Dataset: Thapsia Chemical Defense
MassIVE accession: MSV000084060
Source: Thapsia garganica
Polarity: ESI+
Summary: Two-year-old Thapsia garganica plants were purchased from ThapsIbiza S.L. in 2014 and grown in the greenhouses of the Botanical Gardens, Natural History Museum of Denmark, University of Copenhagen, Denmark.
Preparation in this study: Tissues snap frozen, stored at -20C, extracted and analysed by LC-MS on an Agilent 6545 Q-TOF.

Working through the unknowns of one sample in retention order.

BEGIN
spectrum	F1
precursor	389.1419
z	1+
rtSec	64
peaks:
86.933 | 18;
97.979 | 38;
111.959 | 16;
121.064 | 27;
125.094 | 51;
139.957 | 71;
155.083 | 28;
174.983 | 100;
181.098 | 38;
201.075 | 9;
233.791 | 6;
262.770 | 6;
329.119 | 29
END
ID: Ion formula probably C15H26NaO10+. This scan alone may not settle the call. Much of the strong signal is not assigned to this ion.

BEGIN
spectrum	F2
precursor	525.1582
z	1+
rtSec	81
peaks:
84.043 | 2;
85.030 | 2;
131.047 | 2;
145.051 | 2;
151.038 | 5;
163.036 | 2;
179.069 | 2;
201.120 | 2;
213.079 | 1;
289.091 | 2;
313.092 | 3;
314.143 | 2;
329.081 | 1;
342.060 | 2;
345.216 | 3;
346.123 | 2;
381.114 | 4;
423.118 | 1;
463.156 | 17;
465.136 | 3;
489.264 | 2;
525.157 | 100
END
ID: Losses from the precursor: C2H4O2 to 465.136. Low-mass fragments fit 84.043 C4H6NO+. Formula: undetermined. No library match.

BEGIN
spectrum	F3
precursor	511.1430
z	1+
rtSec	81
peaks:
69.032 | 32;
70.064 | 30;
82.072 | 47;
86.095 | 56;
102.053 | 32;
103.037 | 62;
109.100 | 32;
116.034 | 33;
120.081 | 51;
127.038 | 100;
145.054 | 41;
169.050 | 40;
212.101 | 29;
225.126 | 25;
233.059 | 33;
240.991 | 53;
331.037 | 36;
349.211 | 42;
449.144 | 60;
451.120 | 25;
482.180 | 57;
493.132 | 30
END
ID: Losses from the precursor: H2O to 493.132, C2H4O2 to 451.120. Low-mass fragments fit 120.081 C8H10N+, 116.034 C4H6NO3+, 109.100 C8H13+. Possible markers: 120.081 (phenylalanine immonium). Candidate ion formulas, none certain: C22H22F3N4O7+ 0.18. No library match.

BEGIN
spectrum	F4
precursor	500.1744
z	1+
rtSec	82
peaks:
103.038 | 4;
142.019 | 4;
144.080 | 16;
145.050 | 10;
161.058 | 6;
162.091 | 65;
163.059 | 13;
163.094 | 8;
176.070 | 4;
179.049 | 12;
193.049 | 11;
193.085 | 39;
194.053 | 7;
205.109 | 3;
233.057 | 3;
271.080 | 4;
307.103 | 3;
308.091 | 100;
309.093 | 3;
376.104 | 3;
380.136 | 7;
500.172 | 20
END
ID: Ion formula probably C22H30NO12+. This scan alone may not settle the call.
Annotated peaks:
  m/z 103.038 C4H7O3+
  m/z 144.080 C10H10N+
  m/z 145.050 C6H9O4+
  m/z 161.058 C10H9O2+
  m/z 162.091 C10H12NO+
  m/z 163.059 C6H11O5+
  m/z 176.070 C10H10NO2+
  m/z 179.049 C13H7O+
  m/z 193.049 C10H9O4+
  m/z 193.085 C11H13O3+
  m/z 271.080 C12H15O7+
  m/z 500.172 C22H30NO12+ (precursor)

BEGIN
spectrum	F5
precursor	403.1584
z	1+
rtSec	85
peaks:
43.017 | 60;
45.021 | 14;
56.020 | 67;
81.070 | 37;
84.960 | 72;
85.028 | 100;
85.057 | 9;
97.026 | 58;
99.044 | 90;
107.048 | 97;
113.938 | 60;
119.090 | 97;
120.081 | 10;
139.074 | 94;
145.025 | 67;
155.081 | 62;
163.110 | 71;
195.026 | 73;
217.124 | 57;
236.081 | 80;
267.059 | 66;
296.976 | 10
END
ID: Ion formula probably C16H28NaO10+. This scan alone may not settle the call.
Annotated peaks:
  m/z 43.017 C2H3O+
  m/z 81.070 C6H9+
  m/z 85.028 C4H5O2+
  m/z 97.026 C3H6NaO2+
  m/z 99.044 C5H7O2+
  m/z 107.048 C7H7O+
  m/z 139.074 C8H11O2+
  m/z 195.026 C7H8NaO5+

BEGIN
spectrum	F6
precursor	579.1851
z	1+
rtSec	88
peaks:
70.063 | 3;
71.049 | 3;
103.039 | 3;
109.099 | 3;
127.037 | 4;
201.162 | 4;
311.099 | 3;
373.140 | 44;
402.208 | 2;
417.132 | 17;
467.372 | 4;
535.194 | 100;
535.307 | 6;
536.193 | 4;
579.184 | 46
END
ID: Losses from the precursor: CO2 to 535.194, C6H10O5 to 417.132. Formula: undetermined. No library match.

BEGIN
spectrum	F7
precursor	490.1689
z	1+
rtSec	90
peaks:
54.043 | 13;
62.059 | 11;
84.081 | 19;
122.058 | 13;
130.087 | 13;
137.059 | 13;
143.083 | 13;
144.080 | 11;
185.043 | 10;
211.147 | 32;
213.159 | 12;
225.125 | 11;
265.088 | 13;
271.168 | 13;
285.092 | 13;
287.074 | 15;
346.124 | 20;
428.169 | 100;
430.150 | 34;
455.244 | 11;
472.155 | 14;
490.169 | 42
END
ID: Ion C22H29NNaO10+, likely [M+Na]+ of C22H29NO10; structure open. This ion alone may not settle the call.
Annotated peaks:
  m/z 84.081 C5H10N+
  m/z 122.058 C5H9NNaO+
  m/z 130.087 C6H12NO2+
  m/z 137.059 C8H9O2+
  m/z 144.080 C10H10N+
  m/z 185.043 C8H9O5+
  m/z 211.147 C16H19+
  m/z 225.125 C14H18NaO+
  m/z 285.092 C20H13O2+
  m/z 346.124 C16H21NNaO6+
  m/z 428.169 C21H27NNaO7+ (loss of CH2O3)
  m/z 430.150 C22H24NO8+ (loss of H5NaO2)
  m/z 472.155 C22H27NNaO9+ (loss of H2O)
  m/z 490.169 C22H29NNaO10+ (precursor)

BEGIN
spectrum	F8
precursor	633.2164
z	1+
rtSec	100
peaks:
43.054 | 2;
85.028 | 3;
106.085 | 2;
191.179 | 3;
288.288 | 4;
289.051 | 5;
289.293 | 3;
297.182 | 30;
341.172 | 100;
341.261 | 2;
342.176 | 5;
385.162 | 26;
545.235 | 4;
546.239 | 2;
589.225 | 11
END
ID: Ion C29H38NaO14+, likely [M+Na]+ of C29H38O14; structure open. This scan alone may not settle the call.
Annotated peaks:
  m/z 289.051 C9H14NaO9+
  m/z 297.182 C18H26NaO2+
  m/z 341.172 C19H26NaO4+
  m/z 385.162 C20H26NaO6+
  m/z 589.225 C28H38NaO12+ (loss of CO2)
